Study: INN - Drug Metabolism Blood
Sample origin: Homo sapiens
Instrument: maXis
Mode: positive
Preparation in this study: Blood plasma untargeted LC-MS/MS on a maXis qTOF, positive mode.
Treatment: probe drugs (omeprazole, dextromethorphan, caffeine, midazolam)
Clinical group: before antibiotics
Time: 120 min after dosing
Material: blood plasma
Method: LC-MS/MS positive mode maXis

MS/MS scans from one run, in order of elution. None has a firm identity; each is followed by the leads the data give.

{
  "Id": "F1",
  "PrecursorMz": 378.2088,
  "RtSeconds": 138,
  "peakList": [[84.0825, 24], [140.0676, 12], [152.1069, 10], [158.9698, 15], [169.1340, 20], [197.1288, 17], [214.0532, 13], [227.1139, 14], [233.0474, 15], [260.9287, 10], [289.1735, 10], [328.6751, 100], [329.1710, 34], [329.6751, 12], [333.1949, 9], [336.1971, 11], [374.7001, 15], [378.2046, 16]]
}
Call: Losses from the precursor: C2H2O to 336.1971. Fragments with one fitting formula: 84.0825 C5H10N+.

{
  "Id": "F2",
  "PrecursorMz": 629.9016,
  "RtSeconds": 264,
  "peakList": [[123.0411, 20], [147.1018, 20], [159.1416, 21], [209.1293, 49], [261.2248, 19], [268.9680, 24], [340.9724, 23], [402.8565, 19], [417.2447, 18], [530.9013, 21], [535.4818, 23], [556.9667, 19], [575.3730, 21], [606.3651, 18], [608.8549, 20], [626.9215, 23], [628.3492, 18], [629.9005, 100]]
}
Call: No confident match or formula.

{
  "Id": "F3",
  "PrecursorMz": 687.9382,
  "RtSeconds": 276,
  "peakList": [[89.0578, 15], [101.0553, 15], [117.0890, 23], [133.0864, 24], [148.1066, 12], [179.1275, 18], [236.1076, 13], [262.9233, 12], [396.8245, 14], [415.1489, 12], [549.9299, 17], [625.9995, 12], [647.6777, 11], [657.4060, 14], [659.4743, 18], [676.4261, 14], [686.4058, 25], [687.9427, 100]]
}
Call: Fragments with one fitting formula: 148.1066 C5H14N3O2+, 89.0578 C4H9O2+.
